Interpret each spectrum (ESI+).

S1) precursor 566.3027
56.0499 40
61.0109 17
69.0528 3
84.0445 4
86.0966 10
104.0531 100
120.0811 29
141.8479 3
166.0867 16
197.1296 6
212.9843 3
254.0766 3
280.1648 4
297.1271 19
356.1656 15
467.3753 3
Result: Tentative composition C27H44N5O6S+. tR 304 s.
Possible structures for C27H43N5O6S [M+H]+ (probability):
0.16 CSCCC(NC=O)C(=O)NC(CC(C)C)C(=O)NC(Cc1ccccc1)C(=O)NC(CCCCN)C(=O)O
0.04 CSCCC(NC=O)C(=O)NC(CC(C)C)C(=O)NC(CCCCN)C(=O)NC(Cc1ccccc1)C(=O)O
0.04 CSCCC(N)C(=O)NC(C(=O)NC(C)C(=O)NC(C(=O)NC(Cc1ccccc1)C(=O)O)C(C)C)C(C)C (in silico)
0.76 not listed

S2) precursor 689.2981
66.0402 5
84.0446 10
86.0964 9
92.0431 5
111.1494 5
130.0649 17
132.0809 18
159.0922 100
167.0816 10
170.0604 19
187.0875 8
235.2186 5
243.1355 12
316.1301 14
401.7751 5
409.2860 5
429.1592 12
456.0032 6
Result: Small ions: 159.0922 C10H11N2+, 132.0809 C9H10N+, 130.0649 C9H8N+, 86.0964 C5H12N+, 84.0446 C4H6NO+. Formula: undetermined. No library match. tR 306 s.

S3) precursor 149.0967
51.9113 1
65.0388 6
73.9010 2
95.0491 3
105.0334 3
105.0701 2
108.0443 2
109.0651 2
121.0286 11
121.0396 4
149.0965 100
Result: Ion formula C10H13O+; adduct and structure open. tR 307 s.

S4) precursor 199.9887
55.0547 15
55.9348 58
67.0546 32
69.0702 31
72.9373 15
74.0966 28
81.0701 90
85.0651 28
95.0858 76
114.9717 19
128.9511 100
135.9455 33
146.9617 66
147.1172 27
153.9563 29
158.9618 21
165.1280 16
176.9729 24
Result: Probably not a sample metabolite as such: iron adduct ion, FeC5H8N2O3+. tR 308 s.

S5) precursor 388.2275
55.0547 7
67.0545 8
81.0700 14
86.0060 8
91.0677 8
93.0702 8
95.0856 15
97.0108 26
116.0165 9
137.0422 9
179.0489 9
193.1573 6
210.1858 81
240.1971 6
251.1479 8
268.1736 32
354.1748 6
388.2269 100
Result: Small ions: 95.0856 C7H11+, 93.0702 C7H9+, 81.0700 C6H9+, 67.0545 C5H7+, 55.0547 C4H7+. Candidate ion formulas, none certain: C18H34N3O4S+ (92% of fragment height). Top candidate: [M+H]+ of C18H33N3O4S. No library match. tR 314 s.

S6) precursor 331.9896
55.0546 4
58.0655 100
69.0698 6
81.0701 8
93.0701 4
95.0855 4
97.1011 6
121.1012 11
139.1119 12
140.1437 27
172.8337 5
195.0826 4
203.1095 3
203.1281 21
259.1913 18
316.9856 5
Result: Small ions: 121.1012 C9H13+, 97.1011 C7H13+, 81.0701 C6H9+, 69.0698 C5H9+, 58.0655 C3H8N+. Formula: undetermined. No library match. tR 322 s.

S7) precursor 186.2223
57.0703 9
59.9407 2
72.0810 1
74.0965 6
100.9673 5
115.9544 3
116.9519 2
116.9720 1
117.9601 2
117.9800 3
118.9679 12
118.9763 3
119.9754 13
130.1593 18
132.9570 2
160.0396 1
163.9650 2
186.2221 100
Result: Mass differences fit C4H8 to 130.1593. Ion formula C12H28N+; adduct and structure open. tR 324 s.

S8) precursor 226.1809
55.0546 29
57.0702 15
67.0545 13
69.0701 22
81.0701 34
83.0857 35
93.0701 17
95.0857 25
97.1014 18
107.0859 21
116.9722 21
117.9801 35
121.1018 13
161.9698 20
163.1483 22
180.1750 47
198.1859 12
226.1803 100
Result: Mass differences fit CO to 198.1859, CH2O2 to 180.1750. Tentative composition C13H24NO2+. tR 327 s.
Possible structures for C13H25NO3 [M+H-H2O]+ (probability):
0.11 13-amino-13-oxotridecanoic acid, NC(=O)CCCCCCCCCCCC(=O)O (in silico)
0.89 not listed

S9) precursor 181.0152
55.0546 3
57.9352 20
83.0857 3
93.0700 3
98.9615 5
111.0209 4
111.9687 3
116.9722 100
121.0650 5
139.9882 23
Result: Likely inorganic or metal-containing ion. tR 328 s.

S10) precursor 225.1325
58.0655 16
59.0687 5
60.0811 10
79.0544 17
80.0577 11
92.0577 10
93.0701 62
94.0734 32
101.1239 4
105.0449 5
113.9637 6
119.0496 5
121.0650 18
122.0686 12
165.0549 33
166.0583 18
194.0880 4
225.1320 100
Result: Mass differences fit C3H9N to 166.0583. Small ions: 93.0701 C7H9+, 79.0544 C6H7+, 60.0811 C3H10N+, 58.0655 C3H8N+. Formula: undetermined. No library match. tR 328 s.

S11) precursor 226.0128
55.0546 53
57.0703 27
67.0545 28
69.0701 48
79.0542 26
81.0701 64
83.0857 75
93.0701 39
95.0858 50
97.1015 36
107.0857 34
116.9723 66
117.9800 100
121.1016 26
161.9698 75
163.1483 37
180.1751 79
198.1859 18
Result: Likely inorganic or metal-containing ion. A better scan would help confirm this. tR 330 s.

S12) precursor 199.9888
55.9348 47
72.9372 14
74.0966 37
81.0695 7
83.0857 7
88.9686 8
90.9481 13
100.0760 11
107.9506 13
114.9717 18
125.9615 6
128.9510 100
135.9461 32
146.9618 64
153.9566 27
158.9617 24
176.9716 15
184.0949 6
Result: Likely inorganic or metal-containing ion. tR 332 s.

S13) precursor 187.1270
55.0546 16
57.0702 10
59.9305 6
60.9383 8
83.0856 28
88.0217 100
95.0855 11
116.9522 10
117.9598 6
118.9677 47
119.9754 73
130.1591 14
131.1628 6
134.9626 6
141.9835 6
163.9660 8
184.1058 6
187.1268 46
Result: [M+H]+ of C9H18N2S, probably 3-cyclohexyl-1,1-dimethylthiourea, CN(C)C(=S)NC1CCCCC1. tR 334 s.
Possible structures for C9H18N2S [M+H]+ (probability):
0.72 3-cyclohexyl-1,1-dimethylthiourea, CN(C)C(=S)NC1CCCCC1
0.28 not listed

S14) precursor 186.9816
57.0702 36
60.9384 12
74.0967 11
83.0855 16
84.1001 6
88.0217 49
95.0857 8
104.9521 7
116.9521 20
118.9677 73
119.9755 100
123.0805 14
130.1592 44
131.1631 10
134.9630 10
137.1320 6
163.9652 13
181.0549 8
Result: Likely inorganic or metal-containing ion. tR 336 s.

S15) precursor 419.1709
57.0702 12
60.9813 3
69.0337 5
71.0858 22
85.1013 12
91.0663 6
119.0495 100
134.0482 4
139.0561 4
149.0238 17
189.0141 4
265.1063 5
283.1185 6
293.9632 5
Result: Small ions: 85.1013 C6H13+, 71.0858 C5H11+, 69.0337 C4H5O+, 57.0702 C4H9+. Formula: undetermined. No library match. tR 341 s.

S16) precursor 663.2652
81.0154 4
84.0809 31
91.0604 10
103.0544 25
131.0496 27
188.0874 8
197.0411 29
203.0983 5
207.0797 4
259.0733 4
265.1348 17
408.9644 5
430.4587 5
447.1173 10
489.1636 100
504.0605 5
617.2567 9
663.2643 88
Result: Small ions: 103.0544 C8H7+, 84.0809 C5H10N+. Formula: undetermined. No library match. tR 344 s.

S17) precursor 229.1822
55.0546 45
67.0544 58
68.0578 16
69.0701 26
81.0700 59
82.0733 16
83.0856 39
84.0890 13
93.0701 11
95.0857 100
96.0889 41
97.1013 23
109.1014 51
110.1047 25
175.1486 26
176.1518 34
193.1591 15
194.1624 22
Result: Small ions: 55.0546 C4H7+. Formula: undetermined. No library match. tR 355 s.

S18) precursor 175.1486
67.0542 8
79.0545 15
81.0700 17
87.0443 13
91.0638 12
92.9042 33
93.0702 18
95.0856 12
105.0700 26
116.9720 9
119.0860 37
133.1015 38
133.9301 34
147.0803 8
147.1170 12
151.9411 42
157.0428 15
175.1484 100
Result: Mass differences fit C2H4 to 147.1170, C3H6 to 133.1015, C4H8 to 119.0860. Ion formula C13H19+; adduct and structure open. tR 357 s.

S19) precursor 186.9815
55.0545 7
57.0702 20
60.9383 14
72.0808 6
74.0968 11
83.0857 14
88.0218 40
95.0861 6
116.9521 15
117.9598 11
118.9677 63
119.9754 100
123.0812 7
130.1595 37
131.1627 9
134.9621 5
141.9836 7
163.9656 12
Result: Likely inorganic or metal-containing ion. tR 359 s.

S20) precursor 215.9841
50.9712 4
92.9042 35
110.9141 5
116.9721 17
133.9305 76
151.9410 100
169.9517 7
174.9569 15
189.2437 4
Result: Likely inorganic or metal-containing ion. tR 361 s.

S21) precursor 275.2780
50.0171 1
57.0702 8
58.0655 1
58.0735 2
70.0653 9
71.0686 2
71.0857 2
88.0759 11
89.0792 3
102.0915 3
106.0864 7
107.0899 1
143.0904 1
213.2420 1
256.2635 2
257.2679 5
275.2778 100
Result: Mass differences fit H2O to 257.2679. Small ions: 71.0857 C5H11+, 70.0653 C4H8N+, 58.0655 C3H8N+, 57.0702 C4H9+. Formula: undetermined. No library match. tR 362 s.

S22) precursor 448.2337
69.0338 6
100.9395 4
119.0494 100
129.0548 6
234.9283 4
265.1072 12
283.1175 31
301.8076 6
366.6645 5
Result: Tentative composition C24H34NO7+. tR 364 s.

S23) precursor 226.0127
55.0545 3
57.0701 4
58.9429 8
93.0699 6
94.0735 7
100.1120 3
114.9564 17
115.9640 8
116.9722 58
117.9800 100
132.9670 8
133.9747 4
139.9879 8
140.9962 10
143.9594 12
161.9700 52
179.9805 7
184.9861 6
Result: Likely inorganic or metal-containing ion. tR 364 s.

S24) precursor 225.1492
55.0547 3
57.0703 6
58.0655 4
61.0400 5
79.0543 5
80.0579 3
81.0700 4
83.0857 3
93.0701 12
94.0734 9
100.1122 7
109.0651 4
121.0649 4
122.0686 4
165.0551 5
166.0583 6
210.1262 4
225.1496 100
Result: Likely formula C13H20O3 ([M+H]+, ion C13H21O3+). tR 364 s.

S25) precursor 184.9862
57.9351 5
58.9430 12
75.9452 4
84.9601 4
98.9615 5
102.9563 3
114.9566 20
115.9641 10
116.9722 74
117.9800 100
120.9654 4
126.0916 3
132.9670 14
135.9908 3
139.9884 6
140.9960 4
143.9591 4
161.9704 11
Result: Likely inorganic or metal-containing ion. tR 366 s.

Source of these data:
Species: Homo sapiens
Instrument: Q Exactive
Treatment: before Trikafta
Clinical group: cystic fibrosis
Title: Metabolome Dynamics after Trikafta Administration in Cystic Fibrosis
